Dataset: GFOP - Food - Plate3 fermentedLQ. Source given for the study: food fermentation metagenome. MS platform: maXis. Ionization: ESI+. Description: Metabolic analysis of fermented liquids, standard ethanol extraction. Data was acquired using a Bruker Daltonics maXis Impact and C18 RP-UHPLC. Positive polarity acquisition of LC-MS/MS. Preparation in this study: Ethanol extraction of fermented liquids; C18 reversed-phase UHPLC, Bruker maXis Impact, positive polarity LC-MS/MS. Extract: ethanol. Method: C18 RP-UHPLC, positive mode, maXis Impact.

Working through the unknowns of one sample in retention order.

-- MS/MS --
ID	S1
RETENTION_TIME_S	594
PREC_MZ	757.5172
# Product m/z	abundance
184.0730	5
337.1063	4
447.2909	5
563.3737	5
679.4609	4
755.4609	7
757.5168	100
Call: Ion formula probably C40H74N2O9P+. A better scan would help confirm this.
Peak assignments: 757.5168 = C40H74N2O9P+ precursor; 679.4609 = C38H66NO7P+•; 184.0730 = C5H15NO4P+

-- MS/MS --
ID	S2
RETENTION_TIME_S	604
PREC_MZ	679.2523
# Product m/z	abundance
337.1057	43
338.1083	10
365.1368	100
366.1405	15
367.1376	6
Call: Ranked ion formulas (unconfirmed): C33H44O13P+ (score 0.25, explains 94%).

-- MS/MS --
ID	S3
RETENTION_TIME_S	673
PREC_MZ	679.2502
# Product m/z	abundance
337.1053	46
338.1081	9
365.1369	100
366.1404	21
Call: Ranked ion formulas (unconfirmed): C35H39N2O12+ (score 0.09, explains 94%).

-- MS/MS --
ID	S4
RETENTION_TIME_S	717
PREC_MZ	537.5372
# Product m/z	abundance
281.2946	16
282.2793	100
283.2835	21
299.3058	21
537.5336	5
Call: Tentatively N-[2-(hexadecanoylamino)ethyl]hexadecanamide, CCCCCCCCCCCCCCCC(=O)NCCNC(=O)CCCCCCCCCCCCCCC or a related isomer (C34H68N2O2, [M+H]+). Class: Fatty Acyls.
Ranked candidates for C34H68N2O2 [M+H]+: N-[2-(hexadecanoylamino)ethyl]hexadecanamide, CCCCCCCCCCCCCCCC(=O)NCCNC(=O)CCCCCCCCCCCCCCC, p=0.68; none of these, p=0.32
Peak assignments: 537.5336 = C34H69N2O2+ precursor; 299.3058 = C18H39N2O+; 282.2793 = C18H36NO+; 281.2946 = C18H37N2+

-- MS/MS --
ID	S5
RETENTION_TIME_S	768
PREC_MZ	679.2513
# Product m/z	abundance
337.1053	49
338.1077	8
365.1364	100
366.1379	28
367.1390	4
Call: Ranked ion formulas (unconfirmed): C33H44O13P+ (score 0.25, explains 95%).

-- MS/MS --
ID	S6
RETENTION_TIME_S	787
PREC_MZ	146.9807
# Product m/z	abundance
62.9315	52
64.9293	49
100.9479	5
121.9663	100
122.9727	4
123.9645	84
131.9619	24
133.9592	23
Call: Reads as inorganic or metal-containing ion.

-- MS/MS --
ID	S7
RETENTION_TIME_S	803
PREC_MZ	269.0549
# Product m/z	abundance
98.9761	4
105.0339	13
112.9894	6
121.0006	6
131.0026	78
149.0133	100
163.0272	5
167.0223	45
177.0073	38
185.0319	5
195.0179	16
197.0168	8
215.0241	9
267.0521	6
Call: Reads as metal adduct ion.
